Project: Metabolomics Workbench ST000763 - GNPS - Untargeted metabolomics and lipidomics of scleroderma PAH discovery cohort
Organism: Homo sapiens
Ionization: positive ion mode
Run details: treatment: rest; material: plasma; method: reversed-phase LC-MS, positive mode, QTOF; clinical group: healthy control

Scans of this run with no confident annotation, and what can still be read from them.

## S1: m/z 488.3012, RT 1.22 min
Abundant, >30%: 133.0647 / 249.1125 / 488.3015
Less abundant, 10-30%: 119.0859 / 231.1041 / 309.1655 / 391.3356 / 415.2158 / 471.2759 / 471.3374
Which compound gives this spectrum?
Mass differences fit NH3 to 471.2759. Fragments with one fitting formula: 119.0859 C9H11+.

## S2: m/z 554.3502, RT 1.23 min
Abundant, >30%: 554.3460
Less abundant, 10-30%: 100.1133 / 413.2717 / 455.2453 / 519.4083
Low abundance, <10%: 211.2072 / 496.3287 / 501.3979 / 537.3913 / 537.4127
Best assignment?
No annotation.

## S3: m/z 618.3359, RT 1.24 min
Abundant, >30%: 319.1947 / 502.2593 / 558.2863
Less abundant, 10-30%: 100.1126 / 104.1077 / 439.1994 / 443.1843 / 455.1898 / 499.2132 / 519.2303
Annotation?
Fragments with one fitting formula: 104.1077 C5H14NO+, 100.1126 C6H14N+. Commonly read as 104.1077 (choline), though other structures fit.

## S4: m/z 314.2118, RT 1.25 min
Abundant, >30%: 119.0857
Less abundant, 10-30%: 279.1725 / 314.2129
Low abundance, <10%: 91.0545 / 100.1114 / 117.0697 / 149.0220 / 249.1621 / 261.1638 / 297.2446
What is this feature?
Tentative composition C20H28NO2+. The call may need more than this one scan. Estimated probability 0.63.
Peaks: 314.2129 = C20H28NO2+ precursor; 261.1638 = C20H21+ (loss of 2 H2O + NH3); 119.0857 = C9H11+; 100.1114 = C6H14N+; 91.0545 = C7H7+

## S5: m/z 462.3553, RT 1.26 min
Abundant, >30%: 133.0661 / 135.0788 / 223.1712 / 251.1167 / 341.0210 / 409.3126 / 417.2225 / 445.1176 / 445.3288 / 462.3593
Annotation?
Tentative composition C28H48NO4+. This scan alone may not settle the call.

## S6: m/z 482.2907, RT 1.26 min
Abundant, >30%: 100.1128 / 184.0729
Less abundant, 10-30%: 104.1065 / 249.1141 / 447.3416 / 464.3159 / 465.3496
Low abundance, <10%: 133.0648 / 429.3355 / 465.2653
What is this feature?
Fragments with one fitting formula: 104.1065 C5H14NO+, 100.1128 C6H14N+. Commonly read as 104.1065 (choline), though other structures fit.

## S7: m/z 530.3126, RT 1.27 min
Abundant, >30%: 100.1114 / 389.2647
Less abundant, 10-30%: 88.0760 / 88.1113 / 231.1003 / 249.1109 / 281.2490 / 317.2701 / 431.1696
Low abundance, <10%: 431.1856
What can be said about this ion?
Fragments with one fitting formula: 100.1114 C6H14N+, 88.0760 C4H10NO+.

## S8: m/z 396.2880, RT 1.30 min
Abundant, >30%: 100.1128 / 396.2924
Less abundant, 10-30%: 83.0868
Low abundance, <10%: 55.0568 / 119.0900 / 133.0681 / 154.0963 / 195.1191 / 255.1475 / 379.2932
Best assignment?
Fragments with one fitting formula: 100.1128 C6H14N+. Candidate ion formulas, none certain: C26H38NO2+, score 0.23.
